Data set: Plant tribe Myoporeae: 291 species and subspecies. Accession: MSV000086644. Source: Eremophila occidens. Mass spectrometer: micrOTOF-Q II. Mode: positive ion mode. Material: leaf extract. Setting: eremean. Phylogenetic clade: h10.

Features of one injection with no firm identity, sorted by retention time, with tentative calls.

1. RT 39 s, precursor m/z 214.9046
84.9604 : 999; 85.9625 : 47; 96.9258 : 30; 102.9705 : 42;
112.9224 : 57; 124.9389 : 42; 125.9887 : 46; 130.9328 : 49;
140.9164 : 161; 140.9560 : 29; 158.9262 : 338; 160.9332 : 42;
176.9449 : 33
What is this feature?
Likely inorganic or metal-containing ion. Confidence 0.80.

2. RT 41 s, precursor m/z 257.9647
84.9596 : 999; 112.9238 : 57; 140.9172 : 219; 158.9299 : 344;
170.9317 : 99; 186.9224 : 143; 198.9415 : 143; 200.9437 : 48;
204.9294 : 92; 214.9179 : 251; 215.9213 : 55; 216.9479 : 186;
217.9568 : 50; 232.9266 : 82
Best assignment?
Likely inorganic or metal-containing ion. Confidence 0.80.

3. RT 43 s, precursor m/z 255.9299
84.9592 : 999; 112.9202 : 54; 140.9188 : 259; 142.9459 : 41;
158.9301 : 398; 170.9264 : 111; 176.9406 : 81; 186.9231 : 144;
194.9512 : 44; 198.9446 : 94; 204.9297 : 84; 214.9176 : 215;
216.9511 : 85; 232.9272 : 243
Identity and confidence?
Likely inorganic or metal-containing ion. Confidence 0.80.

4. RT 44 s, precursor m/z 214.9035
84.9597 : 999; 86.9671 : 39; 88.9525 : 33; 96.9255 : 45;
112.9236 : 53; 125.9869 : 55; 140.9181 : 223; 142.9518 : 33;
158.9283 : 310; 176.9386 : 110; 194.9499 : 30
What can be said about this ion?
Likely inorganic or metal-containing ion. Confidence 0.80.

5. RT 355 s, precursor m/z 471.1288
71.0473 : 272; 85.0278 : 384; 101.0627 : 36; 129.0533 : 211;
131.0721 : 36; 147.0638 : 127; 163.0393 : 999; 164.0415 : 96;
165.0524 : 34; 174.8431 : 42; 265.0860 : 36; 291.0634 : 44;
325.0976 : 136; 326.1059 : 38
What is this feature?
Likely metal adduct ion. Confidence 0.58.

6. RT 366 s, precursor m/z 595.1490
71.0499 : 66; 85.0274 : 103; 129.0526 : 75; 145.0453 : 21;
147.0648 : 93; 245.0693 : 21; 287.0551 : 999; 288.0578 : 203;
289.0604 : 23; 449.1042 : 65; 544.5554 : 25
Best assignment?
Tentatively Tiliroside, O=C(C=Cc1ccc(O)cc1)OCC1OC(Oc2c(-c3ccc(O)cc3)oc3cc(O)cc(O)c3c2=O)C(O)C(O)C1O or a related isomer (C30H26O13, [M+H]+). Confidence 0.66.
Assigned peaks: 71.0499 C4H7O+; 85.0274 C4H5O2+; 129.0526 C6H9O3+; 147.0648 C6H11O4+; 287.0551 C15H11O6+
Structure candidates for C30H26O13 [M+H]+, most likely first: Tiliroside, O=C(C=Cc1ccc(O)cc1)OCC1OC(Oc2c(-c3ccc(O)cc3)oc3cc(O)cc(O)c3c2=O)C(O)C(O)C1O (0.38); something else (0.62)

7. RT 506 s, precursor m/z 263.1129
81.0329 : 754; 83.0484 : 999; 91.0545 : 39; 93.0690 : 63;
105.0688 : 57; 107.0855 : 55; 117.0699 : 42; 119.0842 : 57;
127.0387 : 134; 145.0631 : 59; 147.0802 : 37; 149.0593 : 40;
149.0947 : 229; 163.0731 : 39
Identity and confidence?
Tentative composition C11H19O7+. Confidence 0.53.
Assigned peaks: 81.0329 C5H5O+; 83.0484 C5H7O+; 93.0690 C7H9+; 105.0688 C8H9+; 107.0855 C8H11+; 117.0699 C9H9+; 119.0842 C9H11+; 127.0387 C6H7O3+; 145.0631 C10H9O+; 149.0947 C10H13O+
Structure candidates for C11H18O7 [M+H]+, most likely first: CC=C(C)C(=O)OC1C(O)C(O)C(O)C(O)C1O (in silico) (0.07); CC=C(C)C(=O)OCC(O)C(O)C(O)C(O)C=O (0.04); CC=C(C)C(=O)OCC1OC(O)C(O)C(O)C1O (in silico) (0.03); something else (0.86)

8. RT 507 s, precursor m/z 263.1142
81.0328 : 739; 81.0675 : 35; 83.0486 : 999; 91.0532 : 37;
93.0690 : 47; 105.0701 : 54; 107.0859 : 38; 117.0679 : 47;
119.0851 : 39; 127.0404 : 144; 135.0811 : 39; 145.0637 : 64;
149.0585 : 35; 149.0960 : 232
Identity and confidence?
Tentative composition C11H19O7+. Confidence 0.53.
Assigned peaks: 81.0328 C5H5O+; 83.0486 C5H7O+; 93.0690 C7H9+; 105.0701 C8H9+; 117.0679 C9H9+; 127.0404 C6H7O3+; 145.0637 C10H9O+; 149.0960 C10H13O+
Structure candidates for C11H18O7 [M+H]+, most likely first: CC=C(C)C(=O)OC1C(O)C(O)C(O)C(O)C1O (in silico) (0.07); CC=C(C)C(=O)OCC(O)C(O)C(O)C(O)C=O (0.04); CC=C(C)C(=O)OCC1OC(O)C(O)C(O)C1O (in silico) (0.03); something else (0.86)

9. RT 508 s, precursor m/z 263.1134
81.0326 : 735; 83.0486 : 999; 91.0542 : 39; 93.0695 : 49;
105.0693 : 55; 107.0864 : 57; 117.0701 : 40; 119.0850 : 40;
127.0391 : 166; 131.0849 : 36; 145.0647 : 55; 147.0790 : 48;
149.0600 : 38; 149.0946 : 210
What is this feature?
Tentative composition C11H19O7+. Confidence 0.53.
Assigned peaks: 81.0326 C5H5O+; 83.0486 C5H7O+; 93.0695 C7H9+; 105.0693 C8H9+; 107.0864 C8H11+; 119.0850 C9H11+; 127.0391 C6H7O3+; 145.0647 C10H9O+; 147.0790 C10H11O+; 149.0946 C10H13O+
Structure candidates for C11H18O7 [M+H]+, most likely first: CC=C(C)C(=O)OC1C(O)C(O)C(O)C(O)C1O (in silico) (0.07); CC=C(C)C(=O)OCC(O)C(O)C(O)C(O)C=O (0.04); CC=C(C)C(=O)OCC1OC(O)C(O)C(O)C1O (in silico) (0.03); something else (0.86)

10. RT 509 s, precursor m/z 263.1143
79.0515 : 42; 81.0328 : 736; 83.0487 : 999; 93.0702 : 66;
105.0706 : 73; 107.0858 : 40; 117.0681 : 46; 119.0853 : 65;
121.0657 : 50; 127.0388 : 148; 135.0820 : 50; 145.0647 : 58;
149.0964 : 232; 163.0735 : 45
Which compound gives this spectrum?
Tentative composition C11H19O7+. Confidence 0.53.
Assigned peaks: 81.0328 C5H5O+; 83.0487 C5H7O+; 93.0702 C7H9+; 105.0706 C8H9+; 117.0681 C9H9+; 119.0853 C9H11+; 121.0657 C8H9O+; 127.0388 C6H7O3+; 135.0820 C9H11O+; 145.0647 C10H9O+; 149.0964 C10H13O+; 163.0735 C10H11O2+
Structure candidates for C11H18O7 [M+H]+, most likely first: CC=C(C)C(=O)OC1C(O)C(O)C(O)C(O)C1O (in silico) (0.07); CC=C(C)C(=O)OCC(O)C(O)C(O)C(O)C=O (0.04); CC=C(C)C(=O)OCC1OC(O)C(O)C(O)C1O (in silico) (0.03); something else (0.86)

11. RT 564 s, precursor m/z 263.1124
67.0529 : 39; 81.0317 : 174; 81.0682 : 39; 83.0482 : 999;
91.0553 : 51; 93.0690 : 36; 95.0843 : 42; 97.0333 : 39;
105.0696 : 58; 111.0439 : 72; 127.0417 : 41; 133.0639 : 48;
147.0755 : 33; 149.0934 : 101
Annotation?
Tentative composition C11H19O7+. Confidence 0.53.
Assigned peaks: 81.0317 C5H5O+; 83.0482 C5H7O+; 91.0553 C7H7+; 95.0843 C7H11+; 105.0696 C8H9+; 111.0439 C6H7O2+; 133.0639 C9H9O+
Structure candidates for C11H18O7 [M+H]+, most likely first: CC=C(C)C(=O)OC1C(O)C(O)C(O)C(O)C1O (in silico) (0.07); CC=C(C)C(=O)OCC(O)C(O)C(O)C(O)C=O (0.04); CC=C(C)C(=O)OCC1OC(O)C(O)C(O)C1O (in silico) (0.03); something else (0.86)

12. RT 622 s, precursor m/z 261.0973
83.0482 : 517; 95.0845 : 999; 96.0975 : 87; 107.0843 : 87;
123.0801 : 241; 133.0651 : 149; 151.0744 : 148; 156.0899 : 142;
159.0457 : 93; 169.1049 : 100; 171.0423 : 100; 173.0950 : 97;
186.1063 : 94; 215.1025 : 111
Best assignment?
Tentative composition C11H17O7+. Confidence 0.54.
Assigned peaks: 83.0482 C5H7O+; 95.0845 C7H11+; 107.0843 C8H11+; 123.0801 C8H11O+; 133.0651 C9H9O+; 151.0744 C9H11O2+; 159.0457 C10H7O2+; 171.0423 C11H7O2+

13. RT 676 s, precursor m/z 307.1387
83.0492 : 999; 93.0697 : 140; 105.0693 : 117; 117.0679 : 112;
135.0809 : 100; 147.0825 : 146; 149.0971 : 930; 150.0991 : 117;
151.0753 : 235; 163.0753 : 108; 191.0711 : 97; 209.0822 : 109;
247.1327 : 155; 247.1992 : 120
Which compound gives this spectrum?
Tentative composition C13H23O8+. This spectrum alone may not be enough to confirm it. Confidence 0.62.
Assigned peaks: 83.0492 C5H7O+; 93.0697 C7H9+; 105.0693 C8H9+; 117.0679 C9H9+; 135.0809 C9H11O+; 149.0971 C10H13O+; 151.0753 C9H11O2+; 163.0753 C10H11O2+; 191.0711 C11H11O3+; 209.0822 C11H13O4+

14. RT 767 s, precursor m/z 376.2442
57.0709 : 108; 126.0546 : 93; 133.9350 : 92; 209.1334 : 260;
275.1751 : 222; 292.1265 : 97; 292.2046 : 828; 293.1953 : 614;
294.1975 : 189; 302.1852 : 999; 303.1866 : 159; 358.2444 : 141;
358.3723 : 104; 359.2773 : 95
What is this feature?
Tentative composition C22H34NO4+. This scan alone may not settle the call. Confidence 0.76.
Assigned peaks: 57.0709 C4H9+; 126.0546 C6H8NO2+; 292.2046 C21H26N+

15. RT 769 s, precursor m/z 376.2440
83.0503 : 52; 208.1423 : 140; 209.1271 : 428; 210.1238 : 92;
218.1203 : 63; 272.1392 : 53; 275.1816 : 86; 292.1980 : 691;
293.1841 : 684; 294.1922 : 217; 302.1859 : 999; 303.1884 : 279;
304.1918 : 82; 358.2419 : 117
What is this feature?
Tentative composition C22H34NO4+. This scan alone may not settle the call.

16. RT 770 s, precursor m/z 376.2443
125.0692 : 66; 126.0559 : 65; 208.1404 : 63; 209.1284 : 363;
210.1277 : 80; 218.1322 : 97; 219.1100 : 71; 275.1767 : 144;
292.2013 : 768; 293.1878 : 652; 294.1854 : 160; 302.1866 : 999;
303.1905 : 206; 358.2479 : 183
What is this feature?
Tentative composition C22H34NO4+. This scan alone may not settle the call. Confidence 0.72.
Assigned peaks: 126.0559 C6H8NO2+; 275.1767 C21H23+; 293.1878 C21H25O+; 294.1854 C20H24NO+

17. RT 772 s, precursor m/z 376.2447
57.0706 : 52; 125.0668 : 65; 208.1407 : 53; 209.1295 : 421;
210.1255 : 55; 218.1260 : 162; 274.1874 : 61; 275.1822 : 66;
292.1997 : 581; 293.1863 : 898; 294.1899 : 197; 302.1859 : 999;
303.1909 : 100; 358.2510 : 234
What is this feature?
Tentative composition C22H34NO4+. This scan alone may not settle the call. Confidence 0.71.
Assigned peaks: 57.0706 C4H9+; 275.1822 C21H23+; 293.1863 C21H25O+

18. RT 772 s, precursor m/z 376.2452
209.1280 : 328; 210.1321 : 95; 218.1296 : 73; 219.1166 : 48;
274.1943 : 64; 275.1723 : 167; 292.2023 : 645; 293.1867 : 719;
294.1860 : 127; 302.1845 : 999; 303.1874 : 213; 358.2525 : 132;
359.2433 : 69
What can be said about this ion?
Tentative composition C22H34NO4+. This scan alone may not settle the call. Confidence 0.73.
Assigned peaks: 293.1867 C21H25O+; 294.1860 C20H24NO+

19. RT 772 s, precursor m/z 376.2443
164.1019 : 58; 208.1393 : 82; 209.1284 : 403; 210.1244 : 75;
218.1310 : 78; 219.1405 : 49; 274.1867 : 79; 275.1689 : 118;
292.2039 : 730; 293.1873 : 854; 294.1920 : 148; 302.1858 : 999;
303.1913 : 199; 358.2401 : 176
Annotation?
Tentative composition C22H34NO4+. This scan alone may not settle the call. Confidence 0.53.
Assigned peaks: 292.2039 C21H26N+; 293.1873 C21H25O+; 358.2401 C22H32NO3+

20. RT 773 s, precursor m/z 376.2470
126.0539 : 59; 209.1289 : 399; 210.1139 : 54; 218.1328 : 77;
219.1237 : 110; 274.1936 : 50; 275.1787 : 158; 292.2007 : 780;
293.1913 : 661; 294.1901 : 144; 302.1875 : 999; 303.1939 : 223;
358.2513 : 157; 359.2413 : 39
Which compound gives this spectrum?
Tentative composition C22H34NO4+. This scan alone may not settle the call. Confidence 0.79.
Assigned peaks: 126.0539 C6H8NO2+; 210.1139 C11H16NO3+; 275.1787 C21H23+; 293.1913 C21H25O+; 303.1939 C19H27O3+

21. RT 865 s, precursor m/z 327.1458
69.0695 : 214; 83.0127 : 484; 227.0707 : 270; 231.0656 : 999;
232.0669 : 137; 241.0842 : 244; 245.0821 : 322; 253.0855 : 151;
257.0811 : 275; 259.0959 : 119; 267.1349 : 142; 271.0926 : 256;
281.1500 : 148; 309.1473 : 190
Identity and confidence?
Likely metal adduct ion. Confidence 0.57.

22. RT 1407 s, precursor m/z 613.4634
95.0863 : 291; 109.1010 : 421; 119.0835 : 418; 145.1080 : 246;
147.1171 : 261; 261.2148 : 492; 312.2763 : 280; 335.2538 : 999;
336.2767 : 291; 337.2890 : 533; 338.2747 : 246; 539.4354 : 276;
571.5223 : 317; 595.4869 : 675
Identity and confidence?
Tentative composition C35H65O8+. This scan alone may not settle the call.

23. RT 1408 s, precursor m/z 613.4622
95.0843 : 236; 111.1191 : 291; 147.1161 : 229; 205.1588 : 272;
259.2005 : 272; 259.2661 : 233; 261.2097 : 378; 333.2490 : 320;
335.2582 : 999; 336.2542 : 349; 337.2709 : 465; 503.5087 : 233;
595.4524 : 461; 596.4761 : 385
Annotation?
Likely formula C35H64O8 ([M+H]+, ion C35H65O8+). This scan alone may not settle the call. Confidence 0.70.
Assigned peaks: 95.0843 C7H11+; 147.1161 C11H15+; 205.1588 C14H21O+; 335.2582 C21H35O3+; 337.2709 C21H37O3+; 595.4524 C35H63O7+
Structure candidates for C35H64O8 [M+H]+, most likely first: Annomuricin B, CCCCCCCCCCCCC(O)C1CCC(C(O)CCCC(O)C(O)CCCCCC(O)CC2=CC(C)OC2=O)O1 (0.28); something else (0.72)

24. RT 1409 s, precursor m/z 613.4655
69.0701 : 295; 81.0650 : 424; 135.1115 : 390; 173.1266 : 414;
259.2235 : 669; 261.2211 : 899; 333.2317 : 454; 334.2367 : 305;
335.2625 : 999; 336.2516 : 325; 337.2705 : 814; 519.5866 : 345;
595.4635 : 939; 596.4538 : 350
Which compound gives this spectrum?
Tentative composition C35H65O8+. This scan alone may not settle the call.

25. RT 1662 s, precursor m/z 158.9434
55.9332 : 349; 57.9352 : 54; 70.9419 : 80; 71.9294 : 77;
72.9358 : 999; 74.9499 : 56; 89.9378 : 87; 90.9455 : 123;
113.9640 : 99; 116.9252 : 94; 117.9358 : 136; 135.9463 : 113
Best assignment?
Likely inorganic or metal-containing ion. Confidence 0.80.

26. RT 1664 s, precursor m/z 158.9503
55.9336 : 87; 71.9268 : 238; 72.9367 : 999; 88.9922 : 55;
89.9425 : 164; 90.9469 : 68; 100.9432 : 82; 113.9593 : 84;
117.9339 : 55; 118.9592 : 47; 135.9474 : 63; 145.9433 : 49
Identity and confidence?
Likely inorganic or metal-containing ion. Confidence 0.80.

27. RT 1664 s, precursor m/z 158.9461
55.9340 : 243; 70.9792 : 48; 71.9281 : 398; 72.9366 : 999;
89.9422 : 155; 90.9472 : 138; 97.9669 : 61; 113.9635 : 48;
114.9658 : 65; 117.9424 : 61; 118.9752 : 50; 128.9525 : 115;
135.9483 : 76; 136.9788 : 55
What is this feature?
Likely inorganic or metal-containing ion. Confidence 0.80.

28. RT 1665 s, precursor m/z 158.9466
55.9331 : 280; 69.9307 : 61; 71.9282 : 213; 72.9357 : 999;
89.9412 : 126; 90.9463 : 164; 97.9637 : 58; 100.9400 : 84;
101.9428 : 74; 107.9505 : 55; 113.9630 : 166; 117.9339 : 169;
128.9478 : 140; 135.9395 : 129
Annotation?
Likely inorganic or metal-containing ion. Confidence 0.80.

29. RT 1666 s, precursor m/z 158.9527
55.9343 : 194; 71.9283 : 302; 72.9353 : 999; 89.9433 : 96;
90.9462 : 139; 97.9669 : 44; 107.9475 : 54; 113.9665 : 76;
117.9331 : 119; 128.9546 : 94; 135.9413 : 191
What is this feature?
Likely inorganic or metal-containing ion. Confidence 0.80.
